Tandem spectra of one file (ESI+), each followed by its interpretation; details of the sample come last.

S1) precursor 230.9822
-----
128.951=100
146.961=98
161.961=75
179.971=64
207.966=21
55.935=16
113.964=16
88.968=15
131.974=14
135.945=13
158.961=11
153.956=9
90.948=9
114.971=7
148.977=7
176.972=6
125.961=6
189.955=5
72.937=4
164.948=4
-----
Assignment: Likely inorganic or metal-containing ion. Estimated probability 0.80. Retention 0.4 min.

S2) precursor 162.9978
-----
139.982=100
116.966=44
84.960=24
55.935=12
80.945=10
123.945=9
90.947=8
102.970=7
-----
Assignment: Likely inorganic or metal-containing ion. Estimated probability 0.80. Retention 0.5 min.

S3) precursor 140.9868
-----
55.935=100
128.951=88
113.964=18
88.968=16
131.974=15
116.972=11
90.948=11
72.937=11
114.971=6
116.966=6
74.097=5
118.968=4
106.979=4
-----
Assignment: Likely inorganic or metal-containing ion. Estimated probability 0.80. Retention 0.4 min.

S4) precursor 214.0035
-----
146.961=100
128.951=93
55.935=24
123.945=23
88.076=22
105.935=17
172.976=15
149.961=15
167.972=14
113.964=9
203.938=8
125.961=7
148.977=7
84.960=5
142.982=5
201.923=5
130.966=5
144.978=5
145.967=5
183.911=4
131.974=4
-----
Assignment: Likely inorganic or metal-containing ion. Estimated probability 0.80. Retention 0.4 min.

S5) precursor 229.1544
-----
229.155=100 (C11H21N2O3+ (precursor))
142.086=14 (C7H12NO2+ (C4H9NO lost))
70.065=6 (C4H8N+)
223.901=2
163.941=2
124.076=2 (C7H10NO+)
224.856=1
142.979=1
210.055=1
58.066=1 (C3H8N+)
52.008=1
-----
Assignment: Tentatively Tmap, CC(C(=O)N1CCCC1C(=O)[O-])[N+](C)(C)C (C11H21N2O3, [M]+). Class: Carboxylic acids and derivatives. Estimated probability 0.66. Retention 0.4 min.
Structure candidates for C11H20N2O3 [M]+, most likely first: Tmap, CC(C(=O)N1CCCC1C(=O)[O-])[N+](C)(C)C 0.66 | none of these 0.34

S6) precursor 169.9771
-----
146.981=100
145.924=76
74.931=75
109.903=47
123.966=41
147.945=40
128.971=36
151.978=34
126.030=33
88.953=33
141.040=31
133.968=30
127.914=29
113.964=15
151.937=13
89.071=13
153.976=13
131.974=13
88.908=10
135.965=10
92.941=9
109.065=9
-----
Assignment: Likely inorganic or metal-containing ion. Estimated probability 0.80. Retention 0.4 min.

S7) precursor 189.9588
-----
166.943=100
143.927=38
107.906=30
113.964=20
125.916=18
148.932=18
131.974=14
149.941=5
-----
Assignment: Likely inorganic or metal-containing ion. Estimated probability 0.80. Retention 0.5 min.

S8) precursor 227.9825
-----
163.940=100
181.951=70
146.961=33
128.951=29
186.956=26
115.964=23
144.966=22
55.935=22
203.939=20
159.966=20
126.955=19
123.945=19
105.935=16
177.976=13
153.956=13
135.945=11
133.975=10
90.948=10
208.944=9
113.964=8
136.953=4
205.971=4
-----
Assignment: Likely inorganic or metal-containing ion. Estimated probability 0.80. Retention 0.4 min.

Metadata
Species: Homo sapiens
Acquired on: Q Exactive
Extract: 80% ethanol
Material: serum (NIST SRM 1950)
Method: Luna 1.6 um C18 PS
Dose: dilution factor 125
Project: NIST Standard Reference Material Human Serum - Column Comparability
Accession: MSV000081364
